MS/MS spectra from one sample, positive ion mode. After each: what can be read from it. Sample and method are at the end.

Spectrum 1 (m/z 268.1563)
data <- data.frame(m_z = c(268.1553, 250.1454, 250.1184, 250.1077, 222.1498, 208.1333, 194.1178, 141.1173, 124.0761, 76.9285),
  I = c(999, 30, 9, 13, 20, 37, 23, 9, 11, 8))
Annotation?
Mass differences fit H2O to 250.1454. Small ions: 124.0761 C7H10NO+. Formula: undetermined. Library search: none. Retention 1.5 min.

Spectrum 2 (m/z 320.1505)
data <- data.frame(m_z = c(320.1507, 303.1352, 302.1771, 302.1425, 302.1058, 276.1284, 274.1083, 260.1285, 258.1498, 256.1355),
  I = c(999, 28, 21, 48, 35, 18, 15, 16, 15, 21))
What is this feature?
Mass differences fit C2H6O to 274.1083, C2H4O2 to 260.1285, CH2O2 + H2O to 256.1355. Formula: undetermined. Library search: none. Retention 1.9 min.

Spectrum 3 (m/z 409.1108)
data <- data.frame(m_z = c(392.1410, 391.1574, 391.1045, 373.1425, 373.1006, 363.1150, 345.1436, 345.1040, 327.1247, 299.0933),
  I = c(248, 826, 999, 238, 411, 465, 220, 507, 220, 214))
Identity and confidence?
Formula: undetermined. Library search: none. Retention 2.1 min.

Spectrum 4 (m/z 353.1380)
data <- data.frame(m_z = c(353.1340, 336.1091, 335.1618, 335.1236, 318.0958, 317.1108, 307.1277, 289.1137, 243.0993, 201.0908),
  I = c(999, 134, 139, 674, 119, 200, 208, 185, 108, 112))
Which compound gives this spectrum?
Likely metal adduct ion. Estimated probability 0.58. Retention 2.2 min.

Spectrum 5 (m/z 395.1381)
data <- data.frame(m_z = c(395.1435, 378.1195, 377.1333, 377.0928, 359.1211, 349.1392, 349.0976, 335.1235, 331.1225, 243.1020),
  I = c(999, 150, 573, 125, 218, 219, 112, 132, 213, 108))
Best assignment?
Mass differences fit C2H6O to 349.0976, CH2O2 + H2O to 331.1225. Formula: undetermined. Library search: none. Retention 2.2 min.

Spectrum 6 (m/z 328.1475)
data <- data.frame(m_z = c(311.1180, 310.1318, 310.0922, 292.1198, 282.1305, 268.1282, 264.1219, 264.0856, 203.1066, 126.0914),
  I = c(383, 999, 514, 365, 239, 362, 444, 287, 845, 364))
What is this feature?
Small ions: 126.0914 C7H12NO+. Formula: undetermined. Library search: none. Retention 2.3 min.

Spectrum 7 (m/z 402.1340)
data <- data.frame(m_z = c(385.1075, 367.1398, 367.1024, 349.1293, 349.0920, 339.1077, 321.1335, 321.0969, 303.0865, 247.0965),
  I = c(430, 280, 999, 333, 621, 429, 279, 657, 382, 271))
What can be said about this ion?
Likely metal adduct ion. Estimated probability 0.60. Retention 2.4 min.

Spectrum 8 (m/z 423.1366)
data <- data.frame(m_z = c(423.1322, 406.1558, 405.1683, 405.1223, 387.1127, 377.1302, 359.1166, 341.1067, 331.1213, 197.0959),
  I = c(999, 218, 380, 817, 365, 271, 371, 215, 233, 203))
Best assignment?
Formula: undetermined. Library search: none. Retention 2.4 min.

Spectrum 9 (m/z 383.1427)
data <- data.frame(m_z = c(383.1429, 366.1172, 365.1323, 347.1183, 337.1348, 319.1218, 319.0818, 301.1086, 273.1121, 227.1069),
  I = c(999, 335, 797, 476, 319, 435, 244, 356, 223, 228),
  annotation = c("C17H23N2O8+ (precursor)", "C17H20NO8+", NA, NA, NA, NA, "C16H15O7+", NA, "C16H17O4+", "C15H15O2+"))
What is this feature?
Best ion formula, uncertain: C17H23N2O8+. Estimated probability 0.66. Retention 2.4 min.

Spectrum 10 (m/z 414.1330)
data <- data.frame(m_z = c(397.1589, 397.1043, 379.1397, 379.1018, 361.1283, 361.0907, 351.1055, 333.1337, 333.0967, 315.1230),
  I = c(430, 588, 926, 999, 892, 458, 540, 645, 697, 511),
  annotation = c(NA, "C19H22ClO7+", NA, NA, "C16H24ClNO6+•", NA, NA, "C18H21O6+", "C14H20ClNO6+•", "C18H19O5+"))
What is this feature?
Composition C19H25ClNO7+; not identified further. Estimated probability 0.91. Retention 2.7 min.

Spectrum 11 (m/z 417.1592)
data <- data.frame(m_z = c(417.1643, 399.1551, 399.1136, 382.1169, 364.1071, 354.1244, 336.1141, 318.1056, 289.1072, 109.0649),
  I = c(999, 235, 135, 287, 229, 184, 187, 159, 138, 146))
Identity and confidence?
Small ions: 109.0649 C7H9O+. Formula: undetermined. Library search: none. Retention 2.7 min.

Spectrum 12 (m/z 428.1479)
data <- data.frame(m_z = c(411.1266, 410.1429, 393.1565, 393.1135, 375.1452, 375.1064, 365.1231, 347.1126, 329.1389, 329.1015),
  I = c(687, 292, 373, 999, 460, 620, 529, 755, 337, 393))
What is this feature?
Likely metal adduct ion. Estimated probability 0.61. Retention 2.8 min.

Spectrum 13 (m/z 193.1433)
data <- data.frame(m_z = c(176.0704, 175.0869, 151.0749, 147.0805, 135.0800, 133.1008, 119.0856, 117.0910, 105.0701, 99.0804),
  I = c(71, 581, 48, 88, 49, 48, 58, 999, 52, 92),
  annotation = c(NA, NA, NA, NA, NA, NA, NA, "C6H13O2+", "C8H9+", "C6H11O+"))
What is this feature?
Likely formula C9H20O4 ([M+H]+, ion C9H21O4+). Estimated probability 0.87. Retention 2.8 min.

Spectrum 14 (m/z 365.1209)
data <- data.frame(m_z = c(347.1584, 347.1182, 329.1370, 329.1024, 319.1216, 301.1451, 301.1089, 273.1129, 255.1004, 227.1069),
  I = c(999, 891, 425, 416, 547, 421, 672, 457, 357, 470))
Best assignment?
Formula: undetermined. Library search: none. Retention 2.9 min.

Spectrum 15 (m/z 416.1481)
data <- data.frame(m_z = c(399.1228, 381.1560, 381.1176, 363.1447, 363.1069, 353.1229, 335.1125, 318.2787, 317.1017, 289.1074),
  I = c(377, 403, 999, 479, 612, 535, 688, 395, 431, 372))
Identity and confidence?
Mass differences fit NH3 to 399.1228. Formula: undetermined. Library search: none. Retention 3.0 min.

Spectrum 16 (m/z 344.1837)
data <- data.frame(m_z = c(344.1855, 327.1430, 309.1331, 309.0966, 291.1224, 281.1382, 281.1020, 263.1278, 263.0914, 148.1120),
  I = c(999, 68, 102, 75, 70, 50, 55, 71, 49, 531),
  annotation = c("C20H26NO4+ (precursor)", NA, NA, NA, NA, NA, NA, "C15H19O4+", NA, "C10H14N+"))
Annotation?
Best ion formula, uncertain: C20H26NO4+. Estimated probability 0.85. Retention 3.2 min.

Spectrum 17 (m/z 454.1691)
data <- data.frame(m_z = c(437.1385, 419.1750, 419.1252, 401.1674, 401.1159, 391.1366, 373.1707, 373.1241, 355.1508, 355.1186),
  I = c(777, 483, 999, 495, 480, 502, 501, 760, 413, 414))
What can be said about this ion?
Formula: undetermined. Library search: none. Retention 3.3 min.

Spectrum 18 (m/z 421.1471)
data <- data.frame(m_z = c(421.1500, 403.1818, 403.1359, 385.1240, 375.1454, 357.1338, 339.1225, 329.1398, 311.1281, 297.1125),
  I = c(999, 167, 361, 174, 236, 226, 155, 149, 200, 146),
  annotation = c("C21H25O9+ (precursor)", NA, NA, NA, NA, "C20H21O6+", "C20H19O5+", NA, "C19H19O4+", "C18H17O4+"))
Annotation?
Composition C21H25O9+; not identified further. Estimated probability 0.92. Retention 3.3 min.

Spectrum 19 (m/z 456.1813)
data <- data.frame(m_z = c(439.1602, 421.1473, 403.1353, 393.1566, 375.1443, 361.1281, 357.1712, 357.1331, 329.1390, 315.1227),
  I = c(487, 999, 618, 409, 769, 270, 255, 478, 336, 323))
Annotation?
Likely metal adduct ion. Estimated probability 0.55. Retention 3.5 min.

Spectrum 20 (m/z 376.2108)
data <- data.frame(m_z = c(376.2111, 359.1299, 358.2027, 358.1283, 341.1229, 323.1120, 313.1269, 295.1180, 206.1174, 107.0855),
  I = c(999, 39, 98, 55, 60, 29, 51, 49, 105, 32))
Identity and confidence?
Likely formula C21H29NO5 ([M+H]+, ion C21H30NO5+). Retention 3.6 min.

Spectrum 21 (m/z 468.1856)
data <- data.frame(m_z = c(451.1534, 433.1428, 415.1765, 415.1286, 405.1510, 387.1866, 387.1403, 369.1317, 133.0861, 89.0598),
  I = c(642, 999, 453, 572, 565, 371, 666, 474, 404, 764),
  annotation = c(NA, NA, NA, NA, NA, NA, NA, NA, "C6H13O3+", "C4H9O2+"))
What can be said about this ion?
Best ion formula, uncertain: C22H30NO10+. Estimated probability 0.62. Retention 3.6 min.

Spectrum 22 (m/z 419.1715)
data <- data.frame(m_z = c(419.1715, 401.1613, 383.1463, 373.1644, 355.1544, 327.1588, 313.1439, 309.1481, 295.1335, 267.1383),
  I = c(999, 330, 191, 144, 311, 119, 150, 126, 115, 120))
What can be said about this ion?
Likely metal adduct ion. Estimated probability 0.63. Retention 3.7 min.

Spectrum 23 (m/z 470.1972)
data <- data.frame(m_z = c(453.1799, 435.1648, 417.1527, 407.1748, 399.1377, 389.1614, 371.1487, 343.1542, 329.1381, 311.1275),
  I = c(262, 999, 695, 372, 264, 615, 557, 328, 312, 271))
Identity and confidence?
Formula: undetermined. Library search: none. Retention 3.7 min.

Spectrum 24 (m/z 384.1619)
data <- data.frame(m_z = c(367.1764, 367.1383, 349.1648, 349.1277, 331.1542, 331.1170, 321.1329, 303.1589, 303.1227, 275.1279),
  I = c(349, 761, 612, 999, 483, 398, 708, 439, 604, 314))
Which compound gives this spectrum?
Reads as calcium adduct ion (CaC13H32N2O6S+). Estimated probability 0.72. Retention 3.7 min.

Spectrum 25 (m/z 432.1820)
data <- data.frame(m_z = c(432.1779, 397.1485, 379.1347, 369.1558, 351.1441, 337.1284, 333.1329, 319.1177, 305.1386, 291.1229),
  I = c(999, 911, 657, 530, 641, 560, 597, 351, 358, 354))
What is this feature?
Formula: undetermined. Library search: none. Retention 3.7 min.

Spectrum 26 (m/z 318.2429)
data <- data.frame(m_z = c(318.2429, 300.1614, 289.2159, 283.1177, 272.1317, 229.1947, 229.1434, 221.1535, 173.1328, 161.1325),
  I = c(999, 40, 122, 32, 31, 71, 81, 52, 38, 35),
  annotation = c("C20H32NO2+ (precursor)", NA, "C19H29O2+", NA, NA, "C17H25+", NA, "C14H21O2+", "C13H17+", "C12H17+"))
Best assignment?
Likely formula C20H31NO2 ([M+H]+, ion C20H32NO2+). Estimated probability 0.78. Retention 3.8 min.

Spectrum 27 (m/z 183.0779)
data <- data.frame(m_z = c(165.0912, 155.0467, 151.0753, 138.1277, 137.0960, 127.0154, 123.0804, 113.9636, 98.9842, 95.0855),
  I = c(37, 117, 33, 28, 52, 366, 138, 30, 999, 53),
  annotation = c(NA, "C4H12O4P+", NA, NA, NA, "C2H8O4P+", NA, NA, "H4O4P+", NA))
Which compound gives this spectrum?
Tentatively Triethyl phosphate, CCOP(=O)(OCC)OCC (C6H15O4P, [M+H]+). The call may need more than this one scan. Estimated probability 0.64. Retention 3.9 min.
Possible structures for C6H15O4P [M+H]+ (probability): Triethyl phosphate, CCOP(=O)(OCC)OCC (0.64); not listed (0.36)

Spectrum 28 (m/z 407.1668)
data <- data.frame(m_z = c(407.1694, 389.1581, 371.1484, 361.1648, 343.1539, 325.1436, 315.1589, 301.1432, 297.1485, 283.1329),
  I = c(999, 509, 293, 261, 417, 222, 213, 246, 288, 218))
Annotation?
Formula: undetermined. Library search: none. Retention 4.0 min.

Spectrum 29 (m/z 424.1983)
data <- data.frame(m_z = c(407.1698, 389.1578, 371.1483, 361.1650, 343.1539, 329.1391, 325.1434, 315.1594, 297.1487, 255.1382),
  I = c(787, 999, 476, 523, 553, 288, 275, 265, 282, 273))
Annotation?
Formula: undetermined. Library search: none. Retention 4.1 min.

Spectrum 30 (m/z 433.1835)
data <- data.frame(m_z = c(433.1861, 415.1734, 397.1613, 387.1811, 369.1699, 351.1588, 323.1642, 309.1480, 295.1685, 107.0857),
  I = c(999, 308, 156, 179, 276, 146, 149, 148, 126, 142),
  annotation = c("C23H29O8+ (precursor)", NA, NA, "C22H27O6+", "C22H25O5+", "C22H23O4+", "C21H23O3+", "C20H21O3+", "C20H23O2+", "C8H11+"))
Identity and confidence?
Likely formula C23H28O8 ([M+H]+, ion C23H29O8+). Estimated probability 0.73. Retention 4.2 min.

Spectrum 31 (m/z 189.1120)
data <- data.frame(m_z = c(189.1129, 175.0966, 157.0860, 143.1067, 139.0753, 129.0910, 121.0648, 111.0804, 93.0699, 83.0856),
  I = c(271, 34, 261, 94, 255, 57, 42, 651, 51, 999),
  annotation = c("C9H17O4+ (precursor)", NA, "C8H13O3+", "C8H15O2+", "C8H11O2+", "C7H13O2+", "C8H9O+", "C7H11O+", "C7H9+", "C6H11+"))
What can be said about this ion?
Tentatively Suberic acid monomethyl ester, COC(=O)CCCCCCC(=O)O or a related isomer (C9H16O4, [M+H]+). Estimated probability 0.51. Retention 4.2 min.
Possible structures for C9H16O4 [M+H]+ (probability): Suberic acid monomethyl ester, COC(=O)CCCCCCC(=O)O (0.35); Azelaic acid, O=C(O)CCCCCCCC(=O)O (0.10); not listed (0.55)

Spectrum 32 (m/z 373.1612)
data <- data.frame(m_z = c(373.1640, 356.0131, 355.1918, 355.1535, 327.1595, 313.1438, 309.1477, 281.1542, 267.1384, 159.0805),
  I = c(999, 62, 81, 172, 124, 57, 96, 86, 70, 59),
  annotation = c("C19H26NaO6+ (precursor)", NA, NA, NA, NA, "C19H21O4+", NA, "C19H21O2+", "C18H19O2+", "C11H11O+"))
Best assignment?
Best ion formula, uncertain: C19H26NaO6+. Estimated probability 0.54. Retention 4.3 min.

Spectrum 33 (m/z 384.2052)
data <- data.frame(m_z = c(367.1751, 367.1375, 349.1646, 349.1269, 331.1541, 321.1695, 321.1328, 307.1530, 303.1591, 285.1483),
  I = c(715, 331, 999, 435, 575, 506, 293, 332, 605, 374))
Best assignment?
Formula: undetermined. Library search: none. Retention 4.3 min.

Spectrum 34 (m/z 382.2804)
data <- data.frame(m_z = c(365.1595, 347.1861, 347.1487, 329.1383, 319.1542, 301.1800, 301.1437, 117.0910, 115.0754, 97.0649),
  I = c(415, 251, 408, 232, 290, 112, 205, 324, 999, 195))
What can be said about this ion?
Likely formula C18H36O7 ([M+NH4]+, ion C18H40NO7+). Some main peaks are unassigned, so the spectrum may be mixed. Retention 4.4 min.

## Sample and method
Source given for the study: environmental samples
Acquired on: Q Exactive
Study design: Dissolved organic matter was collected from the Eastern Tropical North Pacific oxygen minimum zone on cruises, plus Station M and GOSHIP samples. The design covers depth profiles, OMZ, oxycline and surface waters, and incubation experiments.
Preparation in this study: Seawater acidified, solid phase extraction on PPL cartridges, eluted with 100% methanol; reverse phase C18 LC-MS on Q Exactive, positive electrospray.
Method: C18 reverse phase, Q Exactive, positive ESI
Extract: solid phase extraction (PPL), methanol
Material: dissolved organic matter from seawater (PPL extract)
Data set: Lab ETNP 2017 and 2018
Repository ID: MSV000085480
